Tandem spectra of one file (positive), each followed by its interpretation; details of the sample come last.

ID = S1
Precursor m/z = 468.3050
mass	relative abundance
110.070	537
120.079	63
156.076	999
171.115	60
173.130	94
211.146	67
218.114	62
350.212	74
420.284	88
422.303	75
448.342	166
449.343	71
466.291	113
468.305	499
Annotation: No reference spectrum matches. Ranked ion formulas (unconfirmed): C24H42N3O6+, score 0.24. Fragments with one fitting formula: 110.070 C5H8N3+. Often a marker: 110.070 (histidine immonium); isomers are possible. It comes off at 301 s.

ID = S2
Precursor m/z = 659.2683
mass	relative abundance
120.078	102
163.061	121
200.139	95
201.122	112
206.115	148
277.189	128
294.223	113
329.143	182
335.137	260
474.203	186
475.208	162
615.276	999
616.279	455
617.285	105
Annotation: Likely formula C33H40N4O9 ([M+Na]+, ion C33H40N4NaO9+). This ion alone may not settle the call. (p = 0.87). It comes off at 250 s.

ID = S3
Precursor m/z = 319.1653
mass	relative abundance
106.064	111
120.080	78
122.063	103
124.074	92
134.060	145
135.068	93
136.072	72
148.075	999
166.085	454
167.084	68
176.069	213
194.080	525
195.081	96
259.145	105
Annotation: Likely formula C17H22N2O4 ([M+H]+, ion C17H23N2O4+). (p = 0.84). It comes off at 281 s.

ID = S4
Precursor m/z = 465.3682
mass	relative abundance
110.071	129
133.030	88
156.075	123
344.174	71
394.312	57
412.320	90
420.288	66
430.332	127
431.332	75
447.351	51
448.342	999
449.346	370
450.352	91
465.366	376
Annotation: Tentative composition C27H49N2O4+. (p = 0.59). It comes off at 290 s.

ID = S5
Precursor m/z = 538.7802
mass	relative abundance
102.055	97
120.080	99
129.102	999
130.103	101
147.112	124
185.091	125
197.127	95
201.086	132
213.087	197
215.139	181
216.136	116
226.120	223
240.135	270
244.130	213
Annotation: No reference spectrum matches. No formula scored well. Fragments with one fitting formula: 147.112 C6H15N2O2+, 120.080 C8H10N+, 102.055 C4H8NO2+. It comes off at 230 s.

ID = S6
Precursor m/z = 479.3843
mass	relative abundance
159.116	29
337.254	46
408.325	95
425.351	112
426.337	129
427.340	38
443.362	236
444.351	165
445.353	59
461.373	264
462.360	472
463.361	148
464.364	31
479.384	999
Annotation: Likely formula C28H50N2O4 ([M+H]+, ion C28H51N2O4+). (p = 0.98). It comes off at 296 s.
Chance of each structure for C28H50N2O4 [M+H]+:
  CC(CCC(=O)NCCCCN)C1CCC2C3C(O)C(O)C4CC(O)CCC4(C)C3CCC12C (in silico) 0.18
  something else 0.82

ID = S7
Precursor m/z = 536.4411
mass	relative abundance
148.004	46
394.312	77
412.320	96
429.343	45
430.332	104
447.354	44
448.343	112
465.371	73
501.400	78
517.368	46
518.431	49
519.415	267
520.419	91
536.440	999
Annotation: Peaks explained: 519.415 C31H55N2O4+, 518.431 C31H56N3O3+, 501.400 C31H53N2O3+, 447.354 C27H47N2O3+. Likely formula C31H57N3O4 ([M+H]+, ion C31H58N3O4+). It comes off at 303 s.

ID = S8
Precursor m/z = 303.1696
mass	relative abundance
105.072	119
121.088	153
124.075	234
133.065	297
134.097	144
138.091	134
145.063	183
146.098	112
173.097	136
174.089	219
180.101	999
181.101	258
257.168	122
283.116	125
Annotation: Likely formula C17H22N2O3 ([M+H]+, ion C17H23N2O3+). (p = 0.80). It comes off at 253 s.

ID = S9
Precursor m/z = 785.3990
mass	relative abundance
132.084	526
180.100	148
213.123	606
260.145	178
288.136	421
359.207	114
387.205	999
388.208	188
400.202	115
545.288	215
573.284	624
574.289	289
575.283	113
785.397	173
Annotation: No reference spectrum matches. No formula scored well. It comes off at 267 s.

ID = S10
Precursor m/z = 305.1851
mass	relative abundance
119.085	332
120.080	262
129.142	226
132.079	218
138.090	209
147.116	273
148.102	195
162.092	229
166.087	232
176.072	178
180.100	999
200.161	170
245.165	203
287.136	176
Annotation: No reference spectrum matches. Ranked ion formulas (unconfirmed): C17H25N2O3+, score 0.31. Fragments with one fitting formula: 147.116 C11H15+, 132.079 C9H10N+, 120.080 C8H10N+, 119.085 C9H11+. Often a marker: 120.080 (phenylalanine immonium); isomers are possible. It comes off at 275 s.

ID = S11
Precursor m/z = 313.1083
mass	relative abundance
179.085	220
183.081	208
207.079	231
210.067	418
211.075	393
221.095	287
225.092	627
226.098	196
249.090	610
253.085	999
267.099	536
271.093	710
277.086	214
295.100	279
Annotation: Fragment formulas: 253.085 C16H13O3+, 249.090 C17H13O2+. Tentative composition C18H17O5+. (p = 0.54). It comes off at 273 s.

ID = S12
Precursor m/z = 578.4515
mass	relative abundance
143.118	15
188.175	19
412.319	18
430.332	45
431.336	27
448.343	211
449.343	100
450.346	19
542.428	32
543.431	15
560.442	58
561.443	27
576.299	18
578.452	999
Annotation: Peaks explained: 560.442 C33H58N3O4+, 542.428 C33H56N3O3+, 188.175 C9H22N3O+, 143.118 C7H15N2O+. Tentatively CC(=O)NCCCCNCCCNC(=O)CCC(C)C1CCC2C3C(O)C(O)C4CC(O)CCC4(C)C3CCC12C (C33H59N3O5, [M+H]+). (p = 0.56). It comes off at 298 s.
Chance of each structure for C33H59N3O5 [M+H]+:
  CC(=O)NCCCCNCCCNC(=O)CCC(C)C1CCC2C3C(O)C(O)C4CC(O)CCC4(C)C3CCC12C 0.56
  N-acetyl-spermidine-CA, CC(=O)NCCCCNCCCNC(=O)CCC(C)C1CCC2C3C(O)CC4CC(O)CCC4(C)C3CC(O)C12C 0.05
  CC(=O)NCCCNCCCCNC(=O)CCC(C)C1CCC2C3C(O)CC4CC(O)CCC4(C)C3CC(O)C12C (in silico) 0.03
  something else 0.36

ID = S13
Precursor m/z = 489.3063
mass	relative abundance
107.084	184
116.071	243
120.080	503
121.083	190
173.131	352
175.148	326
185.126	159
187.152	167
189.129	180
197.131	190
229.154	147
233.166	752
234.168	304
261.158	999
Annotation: Fragments: 261.158 C15H21N2O2+, 197.131 C15H17+, 175.148 C13H19+, 173.131 C13H17+, 120.080 C8H10N+, 116.071 C5H10NO2+. Tentative composition C26H41N4O5+. (p = 0.78). It comes off at 285 s.

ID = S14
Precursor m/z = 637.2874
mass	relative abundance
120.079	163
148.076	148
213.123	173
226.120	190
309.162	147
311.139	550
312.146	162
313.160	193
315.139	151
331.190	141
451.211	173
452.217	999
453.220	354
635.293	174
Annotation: Likely formula C33H40N4O9 ([M+H]+, ion C33H41N4O9+). A better scan would help confirm this. (p = 0.84). It comes off at 240 s.

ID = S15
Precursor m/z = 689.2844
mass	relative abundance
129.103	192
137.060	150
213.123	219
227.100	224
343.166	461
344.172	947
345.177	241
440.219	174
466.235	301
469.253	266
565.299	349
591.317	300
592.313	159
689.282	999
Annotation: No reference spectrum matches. No formula scored well. Fragments with one fitting formula: 137.060 C8H9O2+. It comes off at 268 s.

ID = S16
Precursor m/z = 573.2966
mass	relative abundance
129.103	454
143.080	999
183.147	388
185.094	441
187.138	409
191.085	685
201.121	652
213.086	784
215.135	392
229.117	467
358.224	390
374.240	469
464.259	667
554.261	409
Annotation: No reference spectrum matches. No formula scored well. Fragments with one fitting formula: 143.080 C6H11N2O2+. It comes off at 268 s.

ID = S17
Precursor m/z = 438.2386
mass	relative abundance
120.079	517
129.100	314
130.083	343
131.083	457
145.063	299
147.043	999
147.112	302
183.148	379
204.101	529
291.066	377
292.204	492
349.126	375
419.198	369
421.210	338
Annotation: Main product ions: 292.204 C21H26N+, 204.101 C12H14NO2+, 147.043 C9H7O2+. [M+H]+ of C25H31N3O4; a weak lead is Dicoumaroyl Spermidine, O=C(C=Cc1ccc(O)cc1)NCCCCNCCCNC(=O)C=Cc1ccc(O)cc1 or something close to it. (p = 0.54). It comes off at 239 s.
Chance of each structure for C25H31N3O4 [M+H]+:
  Alpertine, CCOC(=O)c1[nH]c2cc(OC)c(OC)cc2c1CCN1CCN(c2ccccc2)CC1 0.30
  Dicoumaroyl Spermidine, O=C(C=Cc1ccc(O)cc1)NCCCCNCCCNC(=O)C=Cc1ccc(O)cc1 0.06
  something else 0.64

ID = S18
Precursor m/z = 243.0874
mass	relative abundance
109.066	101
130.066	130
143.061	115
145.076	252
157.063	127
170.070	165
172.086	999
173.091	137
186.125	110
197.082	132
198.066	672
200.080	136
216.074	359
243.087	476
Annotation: Peaks explained: 198.066 C11H8N3O+, 172.086 C10H10N3+, 170.070 C10H8N3+. Tentatively lumichrome, Cc1cc2nc3[nH]c(=O)[nH]c(=O)c3nc2cc1C (C12H10N4O2, [M+H]+). Class: Pteridines and derivatives. (p = 0.58). It comes off at 243 s.
Chance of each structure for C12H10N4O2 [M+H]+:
  lumichrome, Cc1cc2nc3[nH]c(=O)[nH]c(=O)c3nc2cc1C 0.58
  something else 0.42

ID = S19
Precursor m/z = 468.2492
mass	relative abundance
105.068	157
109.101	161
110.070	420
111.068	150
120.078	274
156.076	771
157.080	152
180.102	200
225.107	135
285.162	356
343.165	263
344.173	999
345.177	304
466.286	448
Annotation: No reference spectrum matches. No formula scored well. Fragments with one fitting formula: 156.076 C6H10N3O2+, 110.070 C5H8N3+, 109.101 C8H13+. Often a marker: 110.070 (histidine immonium); isomers are possible. It comes off at 284 s.

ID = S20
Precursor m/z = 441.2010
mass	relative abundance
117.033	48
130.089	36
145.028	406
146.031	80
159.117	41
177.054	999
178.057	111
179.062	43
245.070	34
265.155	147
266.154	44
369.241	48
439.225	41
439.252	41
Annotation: Assigned ions: 266.154 C18H20NO+, 265.155 C14H21N2O3+, 177.054 C10H9O3+, 159.117 C12H15+, 145.028 C9H5O2+, 117.033 C8H5O+. Likely Diferuloyl putrescine, COc1cc(C=CC(=O)NCCCCNC(=O)C=Cc2ccc(O)c(OC)c2)ccc1O (C24H28N2O6, [M+H]+). (p = 0.79). It comes off at 305 s.
Chance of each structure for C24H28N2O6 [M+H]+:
  Diferuloyl putrescine, COc1cc(C=CC(=O)NCCCCNC(=O)C=Cc2ccc(O)c(OC)c2)ccc1O 0.79
  something else 0.21

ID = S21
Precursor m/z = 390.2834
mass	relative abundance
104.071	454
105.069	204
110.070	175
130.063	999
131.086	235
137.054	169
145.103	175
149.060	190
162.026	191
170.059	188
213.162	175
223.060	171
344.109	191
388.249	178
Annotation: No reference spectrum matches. No formula scored well. Fragments with one fitting formula: 131.086 C10H11+, 110.070 C5H8N3+, 105.069 C8H9+, 104.071 C4H10NO2+. Often a marker: 110.070 (histidine immonium); isomers are possible. It comes off at 299 s.

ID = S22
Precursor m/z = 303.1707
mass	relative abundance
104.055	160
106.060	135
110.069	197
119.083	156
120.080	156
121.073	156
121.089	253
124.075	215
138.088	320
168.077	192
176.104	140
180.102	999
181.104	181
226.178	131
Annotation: Tentative composition C17H23N2O3+. A better scan would help confirm this. It comes off at 248 s.

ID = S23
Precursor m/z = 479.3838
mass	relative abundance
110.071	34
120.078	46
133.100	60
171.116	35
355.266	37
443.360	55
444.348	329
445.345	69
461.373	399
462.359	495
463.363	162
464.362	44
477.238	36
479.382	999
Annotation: Tentative composition C28H51N2O4+. (p = 0.56). It comes off at 287 s.

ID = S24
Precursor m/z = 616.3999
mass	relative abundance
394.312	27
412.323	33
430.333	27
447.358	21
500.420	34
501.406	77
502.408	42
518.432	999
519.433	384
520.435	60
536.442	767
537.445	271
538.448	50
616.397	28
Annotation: Fragments: 536.442 C31H58N3O4+, 518.432 C31H56N3O3+, 501.406 C28H57N2O3S+. Likely formula C31H57N3O7S ([M+H]+, ion C31H58N3O7S+). (p = 0.87). It comes off at 306 s.
Chance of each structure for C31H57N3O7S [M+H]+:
  CC(CCC(=O)NCCCCNCCCN)C1CCC2C3C(O)CC4CC(OS(=O)(=O)O)CCC4(C)C3CC(O)C12C (in silico) 0.07
  CC(CCC(=O)NCCCNCCCCN)C1CCC2C3C(O)CC4CC(OS(=O)(=O)O)CCC4(C)C3CC(O)C12C (in silico) 0.07
  something else 0.86

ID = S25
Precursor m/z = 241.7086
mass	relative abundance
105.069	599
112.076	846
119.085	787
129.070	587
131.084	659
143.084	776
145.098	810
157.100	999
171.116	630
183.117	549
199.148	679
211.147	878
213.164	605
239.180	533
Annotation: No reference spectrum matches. No formula scored well. It comes off at 306 s.

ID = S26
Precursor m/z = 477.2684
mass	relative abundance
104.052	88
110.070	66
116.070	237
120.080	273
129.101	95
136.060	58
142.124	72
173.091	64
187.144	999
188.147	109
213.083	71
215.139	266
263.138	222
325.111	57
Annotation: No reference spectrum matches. No formula scored well. Fragments with one fitting formula: 173.091 C7H13N2O3+, 120.080 C8H10N+, 116.070 C5H10NO2+, 110.070 C5H8N3+. Often a marker: 120.080 (phenylalanine immonium); isomers are possible. It comes off at 245 s.

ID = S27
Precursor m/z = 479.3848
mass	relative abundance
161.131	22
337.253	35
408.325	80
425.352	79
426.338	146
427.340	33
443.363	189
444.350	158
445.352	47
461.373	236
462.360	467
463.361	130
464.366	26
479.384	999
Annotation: Likely formula C28H50N2O4 ([M+H]+, ion C28H51N2O4+). It comes off at 295 s.

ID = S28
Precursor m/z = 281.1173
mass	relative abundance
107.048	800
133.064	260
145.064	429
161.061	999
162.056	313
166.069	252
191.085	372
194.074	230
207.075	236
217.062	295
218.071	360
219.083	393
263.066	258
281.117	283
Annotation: Main product ions: 191.085 C15H11+, 145.064 C10H9O+, 107.048 C7H7O+. Tentative composition C18H17O3+. Much of the strong signal is not assigned to this ion. It comes off at 261 s.

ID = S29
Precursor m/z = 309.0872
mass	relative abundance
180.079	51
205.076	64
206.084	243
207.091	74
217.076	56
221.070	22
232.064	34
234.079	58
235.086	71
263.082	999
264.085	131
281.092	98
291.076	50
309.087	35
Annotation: Likely Flazin, O=C(O)c1cc2c([nH]c3ccccc32)c(-c2ccc(CO)o2)n1 (C17H12N2O4, [M+H]+). Class: Harmala alkaloids. (p = 0.81). It comes off at 293 s.
Chance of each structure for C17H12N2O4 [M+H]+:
  Flazin, O=C(O)c1cc2c([nH]c3ccccc32)c(-c2ccc(CO)o2)n1 0.81
  something else 0.19

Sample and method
Organism: Mus musculus
Mass spectrometer: maXis
Preparation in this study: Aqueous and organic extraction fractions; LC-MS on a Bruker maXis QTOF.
Extract: aqueous
Title: Mouse dataset
Keywords: Mouse
